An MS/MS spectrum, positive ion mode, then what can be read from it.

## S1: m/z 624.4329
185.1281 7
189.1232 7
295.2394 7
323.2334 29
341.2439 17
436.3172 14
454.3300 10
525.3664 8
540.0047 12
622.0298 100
Likely formula C32H57N5O7 ([M+H]+, ion C32H58N5O7+). Much of the strong signal is not assigned to this ion. Retention 5.1 min.

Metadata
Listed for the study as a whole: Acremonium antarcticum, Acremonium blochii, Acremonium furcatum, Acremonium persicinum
Acquired on: impact HD
Preparation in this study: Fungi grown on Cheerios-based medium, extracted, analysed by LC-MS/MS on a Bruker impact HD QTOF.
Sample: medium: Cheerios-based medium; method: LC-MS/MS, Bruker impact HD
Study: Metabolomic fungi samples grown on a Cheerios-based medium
